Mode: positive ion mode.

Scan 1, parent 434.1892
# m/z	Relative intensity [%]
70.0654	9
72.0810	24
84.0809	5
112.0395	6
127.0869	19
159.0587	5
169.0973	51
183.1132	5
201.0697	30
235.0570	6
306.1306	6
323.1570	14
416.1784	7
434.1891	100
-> C17H32N5O4S2+; most likely C17H31N5O4S2 as [M+H]+. No structure assigned. Likely class: Carboxylic acids and derivatives. tR 0.4 min.
Peak formulas, by exact mass: 70.0654: C4H8N+; 72.0810: C4H10N+; 84.0809: C5H10N+; 112.0395: C5H6NO2+; 127.0869: C6H11N2O+; 159.0587: C6H11N2OS+; 169.0973: C8H13N2O2+; 183.1132: C9H15N2O2+; 306.1306: C12H24N3O2S2+ loss of C5H8N2O2; 323.1570: C12H27N4O2S2+ loss of C5H5NO2; 416.1784: C17H30N5O3S2+ loss of H2O; 434.1891: C17H32N5O4S2+ precursor

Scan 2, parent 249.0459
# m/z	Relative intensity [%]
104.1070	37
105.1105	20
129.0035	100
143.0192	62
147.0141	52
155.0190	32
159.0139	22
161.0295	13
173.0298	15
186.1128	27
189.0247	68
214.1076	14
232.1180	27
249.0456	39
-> Losses from the precursor: C2H4O2 to 189.0247. tR 0.3 min.

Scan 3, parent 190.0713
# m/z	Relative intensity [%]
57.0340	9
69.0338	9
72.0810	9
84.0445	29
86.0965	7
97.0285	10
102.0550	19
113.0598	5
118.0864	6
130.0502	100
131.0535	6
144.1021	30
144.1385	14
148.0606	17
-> Tentatively N-acetyl-dl-glutamic acid, CC(=O)NC(CCC(=O)O)C(=O)O (C7H11NO5, [M+H]+). tR 0.4 min.
Peak formulas, by exact mass: 57.0340: C3H5O+ loss of C4H7NO4; 69.0338: C4H5O+ loss of C3H7NO4; 72.0810: C4H10N+ loss of C3H2O5; 84.0445: C4H6NO+ loss of C3H6O4; 97.0285: C5H5O2+ loss of C2H7NO3; 102.0550: C4H8NO2+ loss of C3H4O3; 113.0598: C6H9O2+ loss of CH3NO3; 118.0864: C5H12NO2+ loss of C2O3; 130.0502: C5H8NO3+ loss of C2H4O2; 148.0606: C5H10NO4+ loss of C2H2O
Candidates for C7H11NO5 [M+H]+, with the chance of each: N-acetyl-dl-glutamic acid, CC(=O)NC(CCC(=O)O)C(=O)O 55%; other 45%

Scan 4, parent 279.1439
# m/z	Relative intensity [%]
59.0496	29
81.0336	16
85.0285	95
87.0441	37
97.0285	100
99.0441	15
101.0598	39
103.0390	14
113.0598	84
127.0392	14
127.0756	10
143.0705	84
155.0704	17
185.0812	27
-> Tentative composition C12H23O7+. This ion alone may not settle the call. tR 0.4 min.
Peak formulas, by exact mass: 59.0496: C3H7O+; 81.0336: C5H5O+ loss of C7H18O6; 85.0285: C4H5O2+ loss of C8H18O5; 87.0441: C4H7O2+ loss of C8H16O5; 97.0285: C5H5O2+ loss of C7H18O5; 99.0441: C5H7O2+ loss of C7H16O5; 101.0598: C5H9O2+ loss of C7H14O5; 103.0390: C4H7O3+ loss of C8H16O4; 113.0598: C6H9O2+ loss of C6H14O5; 127.0392: C6H7O3+ loss of C6H16O4; 127.0756: C7H11O2+ loss of C5H12O5; 143.0705: C7H11O3+ loss of C5H12O4; 185.0812: C9H13O4+ loss of C3H10O3

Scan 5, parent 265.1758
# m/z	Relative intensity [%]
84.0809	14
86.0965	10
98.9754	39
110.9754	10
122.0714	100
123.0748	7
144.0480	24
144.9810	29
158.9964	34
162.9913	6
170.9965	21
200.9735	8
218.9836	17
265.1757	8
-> Tentative composition C11H25N2O5+. Much of the strong signal is not assigned to this ion. tR 0.2 min.

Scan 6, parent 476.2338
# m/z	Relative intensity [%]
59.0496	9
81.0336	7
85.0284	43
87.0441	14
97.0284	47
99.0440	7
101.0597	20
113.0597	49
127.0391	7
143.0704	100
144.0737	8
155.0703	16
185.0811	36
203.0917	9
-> C18H38NO13+; most likely C18H34O13 as [M+NH4]+. No structure assigned. tR 0.4 min.
Peak formulas, by exact mass: 59.0496: C3H7O+; 81.0336: C5H5O+; 85.0284: C4H5O2+; 87.0441: C4H7O2+; 97.0284: C5H5O2+; 99.0440: C5H7O2+; 101.0597: C5H9O2+; 113.0597: C6H9O2+; 127.0391: C6H7O3+; 143.0704: C7H11O3+; 155.0703: C8H11O3+; 185.0811: C9H13O4+; 203.0917: C9H15O5+

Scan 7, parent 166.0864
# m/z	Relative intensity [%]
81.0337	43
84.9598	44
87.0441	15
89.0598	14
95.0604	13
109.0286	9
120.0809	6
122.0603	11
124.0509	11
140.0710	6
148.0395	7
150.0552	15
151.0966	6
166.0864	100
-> Ion formula C9H12NO2+; adduct and structure open. tR 0.4 min.
Peak formulas, by exact mass: 81.0337: C5H5O+ loss of C4H7NO; 87.0441: C4H7O2+ loss of C5H5N; 109.0286: C6H5O2+ loss of C3H7N; 120.0809: C8H10N+ loss of CH2O2; 122.0603: C7H8NO+ loss of C2H4O; 140.0710: C7H10NO2+ loss of C2H2; 150.0552: C8H8NO2+ loss of CH4; 166.0864: C9H12NO2+ precursor
Candidates, with the chance of each: Corbadrine, CC(N)C(O)c1ccc(O)c(O)c1 as [M+H-H2O]+ 25%; OC1C=CCNC1c1ccco1 as [M+H]+ (in silico) 3%; c1coc(C2OC23CCNC3)c1 as [M+H]+ (in silico) 3%; other 69%

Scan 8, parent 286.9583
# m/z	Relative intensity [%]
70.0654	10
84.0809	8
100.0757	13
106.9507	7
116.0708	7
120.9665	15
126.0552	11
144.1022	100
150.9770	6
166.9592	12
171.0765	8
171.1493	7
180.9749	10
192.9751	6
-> Fragments with one fitting formula: 84.0809 C5H10N+, 70.0654 C4H8N+. tR 0.3 min.

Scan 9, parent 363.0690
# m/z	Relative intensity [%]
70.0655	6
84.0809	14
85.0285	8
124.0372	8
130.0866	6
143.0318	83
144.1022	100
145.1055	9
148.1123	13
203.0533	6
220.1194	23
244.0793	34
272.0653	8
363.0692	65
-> Fragments with one fitting formula: 148.1123 C10H14N+, 144.1022 C7H14NO2+, 130.0866 C6H12NO2+, 85.0285 C4H5O2+, 84.0809 C5H10N+, 70.0655 C4H8N+. tR 0.3 min.

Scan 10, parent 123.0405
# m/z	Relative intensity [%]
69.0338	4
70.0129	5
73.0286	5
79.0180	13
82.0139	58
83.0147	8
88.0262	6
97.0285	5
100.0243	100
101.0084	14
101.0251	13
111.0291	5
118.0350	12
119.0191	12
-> Probably not a sample metabolite as such: magnesium adduct ion, MgC4H7N2O+. tR 0.2 min.

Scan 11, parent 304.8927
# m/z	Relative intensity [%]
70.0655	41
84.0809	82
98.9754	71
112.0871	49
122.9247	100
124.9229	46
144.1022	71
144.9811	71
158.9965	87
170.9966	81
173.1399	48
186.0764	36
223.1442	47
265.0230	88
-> Reads as inorganic or metal-containing ion. This scan alone may not settle the call. tR 0.2 min.

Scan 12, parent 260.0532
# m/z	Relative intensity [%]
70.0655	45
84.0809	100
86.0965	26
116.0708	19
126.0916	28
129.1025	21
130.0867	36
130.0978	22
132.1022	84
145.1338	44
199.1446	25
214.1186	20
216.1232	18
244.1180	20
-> Tentative composition C6H15NO8P+. This spectrum alone may not be enough to confirm it. tR 0.3 min.
Peak formulas, by exact mass: 70.0655: C4H8N+ loss of C2H7O8P; 84.0809: C5H10N+ loss of CH5O8P; 86.0965: C5H12N+ loss of CH3O8P; 116.0708: C5H10NO2+ loss of CH5O6P; 130.0867: C6H12NO2+ loss of H3O6P
Candidates for C6H14NO8P [M+H]+, with the chance of each: glycero-3-phosphoserine, NC(COP(=O)(O)OCC(O)CO)C(=O)O 46%; other 54%

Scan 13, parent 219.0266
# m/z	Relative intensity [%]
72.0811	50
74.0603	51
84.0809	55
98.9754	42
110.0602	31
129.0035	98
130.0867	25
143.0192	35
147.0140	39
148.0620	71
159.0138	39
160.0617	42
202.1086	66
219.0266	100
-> Fragments with one fitting formula: 74.0603 C3H8NO+. tR 0.3 min.

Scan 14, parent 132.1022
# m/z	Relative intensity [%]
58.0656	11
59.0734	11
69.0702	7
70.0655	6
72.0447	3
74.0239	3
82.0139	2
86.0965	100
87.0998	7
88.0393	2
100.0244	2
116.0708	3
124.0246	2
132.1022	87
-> C6H14NO2+; most likely C6H13NO2 as [M+H]+. No structure assigned. tR 0.3 min.
Peak formulas, by exact mass: 58.0656: C3H8N+ loss of C3H6O2; 69.0702: C5H9+ loss of CH5NO2; 70.0655: C4H8N+ loss of C2H6O2; 86.0965: C5H12N+ loss of CH2O2; 132.1022: C6H14NO2+ precursor
Candidates for C6H13NO2 [M+H]+, with the chance of each: Alanine betaine, CC(C(=O)[O-])[N+](C)(C)C 24%; Leucine, CC(C)CC(N)C(=O)O 6%; Isoleucine, CCC(C)C(N)C(=O)O 6%; other 64%

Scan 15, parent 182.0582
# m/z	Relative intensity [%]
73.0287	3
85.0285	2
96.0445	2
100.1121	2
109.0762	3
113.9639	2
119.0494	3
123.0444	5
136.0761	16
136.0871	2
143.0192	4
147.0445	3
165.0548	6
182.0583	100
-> Fragments with one fitting formula: 123.0444 C7H7O2+, 73.0287 C3H5O2+. tR 0.3 min.

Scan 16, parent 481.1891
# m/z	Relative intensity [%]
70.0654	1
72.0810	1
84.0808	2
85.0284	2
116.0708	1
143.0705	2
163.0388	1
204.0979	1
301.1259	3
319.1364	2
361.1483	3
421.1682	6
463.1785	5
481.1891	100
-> Losses from the precursor: H2O to 463.1785, C2H4O2 to 421.1682, C6H10O5 to 319.1364, C6H12O6 to 301.1259. Fragments with one fitting formula: 143.0705 C7H11O3+, 116.0708 C5H10NO2+, 85.0284 C4H5O2+, 84.0808 C5H10N+, 72.0810 C4H10N+, 70.0654 C4H8N+. Commonly read as 84.0808 (lysine or pipecolate immonium), 70.0654 (proline immonium), though other structures fit. tR 0.5 min.

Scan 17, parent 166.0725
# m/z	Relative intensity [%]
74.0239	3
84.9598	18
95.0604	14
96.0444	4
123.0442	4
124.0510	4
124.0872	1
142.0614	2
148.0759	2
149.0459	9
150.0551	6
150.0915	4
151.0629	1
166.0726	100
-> C6H8N5O+; most likely C6H7N5O as [M+H]+. No structure assigned. tR 0.3 min.

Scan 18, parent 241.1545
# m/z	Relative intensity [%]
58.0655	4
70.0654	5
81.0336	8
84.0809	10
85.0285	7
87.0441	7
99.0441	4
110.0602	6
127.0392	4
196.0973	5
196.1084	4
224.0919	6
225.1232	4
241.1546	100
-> Tentative composition C12H21N2O3+. tR 0.4 min.
Peak formulas, by exact mass: 58.0655: C3H8N+ loss of C9H13NO3; 70.0654: C4H8N+ loss of C8H13NO3; 81.0336: C5H5O+ loss of C7H16N2O2; 84.0809: C5H10N+ loss of C7H11NO3; 85.0285: C4H5O2+ loss of C8H16N2O; 87.0441: C4H7O2+ loss of C8H14N2O; 99.0441: C5H7O2+ loss of C7H14N2O; 110.0602: C6H8NO+ loss of C6H13NO2; 127.0392: C6H7O3+ loss of C6H14N2; 196.0973: C10H14NO3+ loss of C2H7N; 225.1232: C11H17N2O3+ loss of CH4; 241.1546: C12H21N2O3+ precursor

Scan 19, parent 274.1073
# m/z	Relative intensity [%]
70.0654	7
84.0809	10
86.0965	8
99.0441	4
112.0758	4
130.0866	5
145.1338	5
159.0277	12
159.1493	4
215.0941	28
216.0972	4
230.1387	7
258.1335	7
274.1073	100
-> Tentative composition C15H16NO4+. tR 0.4 min.

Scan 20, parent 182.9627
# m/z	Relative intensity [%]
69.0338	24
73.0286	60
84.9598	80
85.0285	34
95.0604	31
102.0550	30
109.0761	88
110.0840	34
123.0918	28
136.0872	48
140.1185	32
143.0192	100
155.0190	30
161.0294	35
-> No confident match or formula. tR 0.2 min.

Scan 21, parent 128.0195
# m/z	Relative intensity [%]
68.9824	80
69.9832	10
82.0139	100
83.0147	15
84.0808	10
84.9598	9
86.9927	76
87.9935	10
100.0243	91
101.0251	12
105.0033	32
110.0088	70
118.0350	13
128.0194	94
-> Probably not a sample metabolite as such: magnesium adduct ion, MgC3H6NO3+. tR 0.2 min.

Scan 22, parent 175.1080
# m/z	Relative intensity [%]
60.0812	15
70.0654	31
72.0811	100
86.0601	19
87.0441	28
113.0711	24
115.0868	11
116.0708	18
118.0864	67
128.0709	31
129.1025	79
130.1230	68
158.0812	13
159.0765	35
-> Likely Gly-Val, CC(C)C(NC(=O)CN)C(=O)O or a close isomer (C7H14N2O3, [M+H]+). Likely class: Carboxylic acids and derivatives. tR 0.4 min.
Peak formulas, by exact mass: 60.0812: C3H10N+ loss of C4H5NO3; 70.0654: C4H8N+ loss of C3H7NO3; 72.0811: C4H10N+ loss of C3H5NO3; 86.0601: C4H8NO+ loss of C3H7NO2; 87.0441: C4H7O2+ loss of C3H8N2O; 113.0711: C5H9N2O+ loss of C2H6O2; 115.0868: C5H11N2O+ loss of C2H4O2; 116.0708: C5H10NO2+ loss of C2H5NO; 118.0864: C5H12NO2+ loss of C2H3NO; 128.0709: C6H10NO2+ loss of CH5NO; 129.1025: C6H13N2O+ loss of CH2O2; 158.0812: C7H12NO3+ loss of NH3; 159.0765: C6H11N2O3+ loss of CH4
Candidates for C7H14N2O3 [M+H]+, with the chance of each: Gly-Val, CC(C)C(NC(=O)CN)C(=O)O 85%; other 15%

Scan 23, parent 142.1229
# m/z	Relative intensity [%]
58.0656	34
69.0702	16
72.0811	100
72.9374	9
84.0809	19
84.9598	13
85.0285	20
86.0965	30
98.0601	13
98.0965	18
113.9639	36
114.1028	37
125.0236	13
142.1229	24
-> C8H16NO+; most likely C8H15NO as [M+H]+. No structure assigned. tR 0.4 min.
Peak formulas, by exact mass: 58.0656: C3H8N+ loss of C5H8O; 69.0702: C5H9+ loss of C3H7NO; 72.0811: C4H10N+ loss of C4H6O; 84.0809: C5H10N+ loss of C3H6O; 86.0965: C5H12N+ loss of C3H4O; 98.0601: C5H8NO+ loss of C3H8; 98.0965: C6H12N+ loss of C2H4O; 142.1229: C8H16NO+ precursor

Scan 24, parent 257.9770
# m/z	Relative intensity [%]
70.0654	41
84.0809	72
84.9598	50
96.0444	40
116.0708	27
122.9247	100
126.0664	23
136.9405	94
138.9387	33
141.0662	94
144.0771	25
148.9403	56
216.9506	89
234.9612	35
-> Reads as inorganic or metal-containing ion. This scan alone may not settle the call. tR 0.2 min.

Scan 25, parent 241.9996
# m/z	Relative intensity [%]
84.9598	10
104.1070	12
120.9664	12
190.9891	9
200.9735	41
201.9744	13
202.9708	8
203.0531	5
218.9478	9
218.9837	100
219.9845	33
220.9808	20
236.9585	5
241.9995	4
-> Reads as inorganic or metal-containing ion. tR 0.2 min.

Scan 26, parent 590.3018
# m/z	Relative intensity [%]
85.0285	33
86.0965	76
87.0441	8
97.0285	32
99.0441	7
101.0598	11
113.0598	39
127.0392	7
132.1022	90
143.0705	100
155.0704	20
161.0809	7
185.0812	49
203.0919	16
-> Formula candidates: C24H48NO15+, score 0.67. Under C24H48NO15+: peaks explained: 203.0919 C9H15O5+, 185.0812 C9H13O4+, 161.0809 C7H13O4+, 155.0704 C8H11O3+, 143.0705 C7H11O3+, 127.0392 C6H7O3+, 113.0598 C6H9O2+, 101.0598 C5H9O2+, 99.0441 C5H7O2+, 97.0285 C5H5O2+, 87.0441 C4H7O2+, 85.0285 C4H5O2+. tR 0.4 min.

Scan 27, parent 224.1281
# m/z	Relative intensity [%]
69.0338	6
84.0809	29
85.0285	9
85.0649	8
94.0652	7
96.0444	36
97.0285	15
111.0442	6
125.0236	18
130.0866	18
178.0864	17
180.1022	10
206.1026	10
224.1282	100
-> Tentative composition C12H18NO3+. tR 0.3 min.
Peak formulas, by exact mass: 69.0338: C4H5O+ loss of C8H13NO2; 84.0809: C5H10N+ loss of C7H8O3; 85.0285: C4H5O2+ loss of C8H13NO; 85.0649: C5H9O+ loss of C7H9NO2; 94.0652: C6H8N+ loss of C6H10O3; 96.0444: C5H6NO+ loss of C7H12O2; 97.0285: C5H5O2+ loss of C7H13NO; 111.0442: C6H7O2+ loss of C6H11NO; 125.0236: C6H5O3+ loss of C6H13N; 130.0866: C6H12NO2+ loss of C6H6O; 178.0864: C10H12NO2+ loss of C2H6O; 180.1022: C10H14NO2+ loss of C2H4O; 224.1282: C12H18NO3+ precursor

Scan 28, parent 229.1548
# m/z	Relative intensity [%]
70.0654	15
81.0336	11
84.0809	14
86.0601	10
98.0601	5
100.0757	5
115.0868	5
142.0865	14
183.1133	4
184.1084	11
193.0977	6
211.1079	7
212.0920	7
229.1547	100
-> C11H21N2O3+; most likely C11H20N2O3 as [M+H]+. No structure assigned. tR 0.4 min.
Peak formulas, by exact mass: 70.0654: C4H8N+ loss of C7H13NO3; 81.0336: C5H5O+ loss of C6H16N2O2; 84.0809: C5H10N+ loss of C6H11NO3; 86.0601: C4H8NO+ loss of C7H13NO2; 98.0601: C5H8NO+ loss of C6H13NO2; 100.0757: C5H10NO+ loss of C6H11NO2; 115.0868: C5H11N2O+ loss of C6H10O2; 142.0865: C7H12NO2+ loss of C4H9NO; 183.1133: C9H15N2O2+ loss of C2H6O; 229.1547: C11H21N2O3+ precursor

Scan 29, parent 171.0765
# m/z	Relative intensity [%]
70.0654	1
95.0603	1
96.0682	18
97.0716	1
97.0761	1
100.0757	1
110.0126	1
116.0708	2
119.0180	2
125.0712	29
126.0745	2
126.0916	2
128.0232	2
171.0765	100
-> Tentatively 1-methyl-5-imidazolelactic acid, Cn1cncc1CC(O)C(=O)O (C7H10N2O3, [M+H]+). tR 0.3 min.
Peak formulas, by exact mass: 70.0654: C4H8N+ loss of C3H3NO3; 95.0603: C5H7N2+ loss of C2H4O3; 97.0761: C5H9N2+ loss of C2H2O3; 116.0708: C5H10NO2+ loss of C2HNO; 125.0712: C6H9N2O+ loss of CH2O2; 171.0765: C7H11N2O3+ precursor
Candidates for C7H10N2O3 [M+H]+, with the chance of each: 1-methyl-5-imidazolelactic acid, Cn1cncc1CC(O)C(=O)O 62%; other 38%

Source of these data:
Source: Homo sapiens
Acquired on: Q Exactive
Study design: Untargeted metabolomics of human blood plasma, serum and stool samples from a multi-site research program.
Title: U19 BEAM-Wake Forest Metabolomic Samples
